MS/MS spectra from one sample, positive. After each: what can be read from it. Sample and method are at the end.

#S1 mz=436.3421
71.085 9 C5H11+
80.948 9
85.966 7
123.951 7
149.023 100 C8H5O3+
165.106 8
167.034 19 C8H7O4+
202.078 2
304.112 8
373.038 8
397.342 8
Call: Tentative composition C26H46NO4+. A better scan would help confirm this. Confidence 0.85. It comes off at 5.3 min.
Ranked candidates for C26H42O4 [M+NH4]+: Dinonyl phthalate, CCCCCCCCCOC(=O)c1ccccc1C(=O)OCCCCCCCCC, p=0.11; 2-octadecoxycarbonylbenzoic acid, CCCCCCCCCCCCCCCCCCOC(=O)c1ccccc1C(=O)O, p=0.03; Octyl decyl phthalate, CCCCCCCCCCOC(=O)c1ccccc1C(=O)OCCCCCCCC, p=0.03; other, p=0.83

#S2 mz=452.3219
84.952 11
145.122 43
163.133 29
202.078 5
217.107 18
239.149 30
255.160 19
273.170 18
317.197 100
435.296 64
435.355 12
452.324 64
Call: Low-mass fragments fit 163.133 C8H19O3+, 145.122 C8H17O2+. Formula: undetermined. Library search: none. It comes off at 5.4 min.

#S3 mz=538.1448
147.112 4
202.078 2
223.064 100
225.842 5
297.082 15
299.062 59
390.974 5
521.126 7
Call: Reads as siloxane background ion. Confidence 0.95. It comes off at 5.4 min.

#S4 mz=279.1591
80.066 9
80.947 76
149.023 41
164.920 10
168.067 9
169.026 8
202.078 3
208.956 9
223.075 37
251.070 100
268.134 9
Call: The ion is C16H23O4+. A better scan would help confirm this. Some main peaks are unassigned, so the spectrum may be mixed. It comes off at 5.4 min.

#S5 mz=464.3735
74.096 100 C4H12N+
142.879 8
178.111 8
202.078 2
Call: Tentative composition C28H50NO4+. Confidence 0.52. It comes off at 5.4 min.

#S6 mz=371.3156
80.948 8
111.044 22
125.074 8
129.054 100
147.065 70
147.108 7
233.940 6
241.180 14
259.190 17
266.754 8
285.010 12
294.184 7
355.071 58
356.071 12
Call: Reads as siloxane background ion. A better scan would help confirm this. Confidence 0.93. It comes off at 5.4 min.

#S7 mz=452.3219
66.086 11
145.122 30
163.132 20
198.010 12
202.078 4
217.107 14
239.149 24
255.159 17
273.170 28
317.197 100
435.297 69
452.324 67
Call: Low-mass fragments fit 163.132 C8H19O3+, 145.122 C8H17O2+. Formula: undetermined. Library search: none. It comes off at 5.4 min.

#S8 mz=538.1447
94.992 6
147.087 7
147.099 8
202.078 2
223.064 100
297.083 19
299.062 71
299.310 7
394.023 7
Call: Reads as siloxane background ion. Confidence 0.95. It comes off at 5.4 min.

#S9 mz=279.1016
80.948 51
82.945 9
149.023 30 C8H5O3+ (C10H10 lost)
202.078 3
223.075 23 C15H11O2+ (C3H4O lost)
233.060 11 C16H9O2+ (C2H6O lost)
251.070 100 C16H11O3+ (C2H4 lost)
Call: Tentative composition C18H15O3+. Confidence 0.67. It comes off at 5.4 min.

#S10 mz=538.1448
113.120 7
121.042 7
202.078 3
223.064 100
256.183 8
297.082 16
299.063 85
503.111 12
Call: Reads as siloxane background ion. Confidence 0.95. It comes off at 5.5 min.

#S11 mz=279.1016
80.947 67
82.944 9
144.056 9
149.023 20 C8H5O3+ (C10H10 lost)
184.152 9
202.078 3
223.075 27 C15H11O2+ (C3H4O lost)
251.071 100 C16H11O3+ (C2H4 lost)
252.084 9
Call: Tentative composition C18H15O3+. Confidence 0.67. It comes off at 5.5 min.

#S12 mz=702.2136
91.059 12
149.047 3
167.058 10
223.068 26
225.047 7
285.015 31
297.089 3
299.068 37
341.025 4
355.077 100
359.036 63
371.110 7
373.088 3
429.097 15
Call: Reads as siloxane background ion. A better scan would help confirm this. Confidence 0.93. It comes off at 5.5 min.

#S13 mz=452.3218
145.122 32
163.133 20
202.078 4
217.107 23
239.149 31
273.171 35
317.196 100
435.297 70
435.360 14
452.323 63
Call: Tentative composition C22H46NO8+. It comes off at 5.5 min.

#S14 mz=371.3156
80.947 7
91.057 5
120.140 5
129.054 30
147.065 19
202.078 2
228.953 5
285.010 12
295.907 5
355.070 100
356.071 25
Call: Reads as siloxane background ion. Confidence 0.95. It comes off at 5.5 min.

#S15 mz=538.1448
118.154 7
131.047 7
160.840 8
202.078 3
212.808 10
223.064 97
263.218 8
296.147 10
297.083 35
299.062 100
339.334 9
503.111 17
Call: Reads as siloxane background ion. Confidence 0.95. It comes off at 5.5 min.

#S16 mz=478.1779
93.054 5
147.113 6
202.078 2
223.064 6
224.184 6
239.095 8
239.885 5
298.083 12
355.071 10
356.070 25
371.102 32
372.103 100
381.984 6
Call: Low-mass fragments fit 147.113 C6H15N2O2+, 93.054 C3H9O3+. Formula: undetermined. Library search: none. It comes off at 5.5 min.

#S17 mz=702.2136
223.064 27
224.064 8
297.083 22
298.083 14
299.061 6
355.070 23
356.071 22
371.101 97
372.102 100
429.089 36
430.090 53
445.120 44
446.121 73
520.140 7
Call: Reads as siloxane background ion. Confidence 0.95. It comes off at 5.5 min.

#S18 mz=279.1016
59.070 8
80.947 78
147.104 13
149.024 14 C8H5O3+ (C10H10 lost)
164.920 11
202.078 4
223.075 46 C15H11O2+ (C3H4O lost)
231.126 10
251.070 100 C16H11O3+ (C2H4 lost)
266.836 11
Call: Tentative composition C18H15O3+. Confidence 0.67. It comes off at 5.5 min.

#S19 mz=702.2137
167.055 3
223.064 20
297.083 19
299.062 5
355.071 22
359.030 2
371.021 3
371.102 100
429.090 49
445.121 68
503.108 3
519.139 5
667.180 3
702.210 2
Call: Reads as siloxane background ion. Confidence 0.95. It comes off at 5.5 min.

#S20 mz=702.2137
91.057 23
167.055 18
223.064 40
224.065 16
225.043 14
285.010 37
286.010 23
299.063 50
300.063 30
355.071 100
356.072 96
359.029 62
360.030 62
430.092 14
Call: Reads as siloxane background ion. Confidence 0.95. It comes off at 5.5 min.

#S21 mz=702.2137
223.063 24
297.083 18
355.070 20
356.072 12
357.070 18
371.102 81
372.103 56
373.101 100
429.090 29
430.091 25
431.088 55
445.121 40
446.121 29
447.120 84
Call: Reads as siloxane background ion. A better scan would help confirm this. Confidence 0.93. It comes off at 5.6 min.

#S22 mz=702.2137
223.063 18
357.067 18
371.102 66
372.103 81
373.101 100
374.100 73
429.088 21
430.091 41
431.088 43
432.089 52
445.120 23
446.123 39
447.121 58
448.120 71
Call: Reads as siloxane background ion. A better scan would help confirm this. Confidence 0.93. It comes off at 5.6 min.

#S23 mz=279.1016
80.947 59
149.023 17 C8H5O3+ (C10H10 lost)
202.078 3
223.075 30 C15H11O2+ (C3H4O lost)
251.070 100 C16H11O3+ (C2H4 lost)
275.253 8
Call: Tentative composition C18H15O3+. Confidence 0.67. It comes off at 5.6 min.

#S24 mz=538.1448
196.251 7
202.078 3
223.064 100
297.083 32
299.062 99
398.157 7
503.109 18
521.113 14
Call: Reads as siloxane background ion. Confidence 0.95. It comes off at 5.6 min.

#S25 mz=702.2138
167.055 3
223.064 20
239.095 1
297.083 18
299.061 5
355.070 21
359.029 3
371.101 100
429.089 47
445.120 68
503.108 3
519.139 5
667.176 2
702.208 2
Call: Reads as siloxane background ion. Confidence 0.95. It comes off at 5.6 min.

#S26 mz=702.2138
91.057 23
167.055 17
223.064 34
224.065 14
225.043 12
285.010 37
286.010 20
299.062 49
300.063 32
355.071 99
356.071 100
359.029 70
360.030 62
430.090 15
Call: Reads as siloxane background ion. Confidence 0.95. It comes off at 5.6 min.

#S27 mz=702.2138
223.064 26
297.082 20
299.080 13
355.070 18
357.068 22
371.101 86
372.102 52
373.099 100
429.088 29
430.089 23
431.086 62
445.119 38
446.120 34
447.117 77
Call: Reads as siloxane background ion. A better scan would help confirm this. Confidence 0.93. It comes off at 5.6 min.

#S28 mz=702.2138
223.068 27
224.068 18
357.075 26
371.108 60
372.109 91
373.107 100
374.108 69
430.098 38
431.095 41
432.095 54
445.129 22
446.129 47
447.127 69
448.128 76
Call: Reads as siloxane background ion. A better scan would help confirm this. Confidence 0.93. It comes off at 5.6 min.

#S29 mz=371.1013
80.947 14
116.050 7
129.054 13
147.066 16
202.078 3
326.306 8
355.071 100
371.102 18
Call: Reads as siloxane background ion. A better scan would help confirm this. Confidence 0.93. It comes off at 5.6 min.

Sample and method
Acquired on: Orbitrap ID-X
Run type: pooled QC
Method: reverse phase, positive mode, MS/MS without DDA, Orbitrap ID-X
Dataset: Komagataella phaffii lipids RP IDX
MassIVE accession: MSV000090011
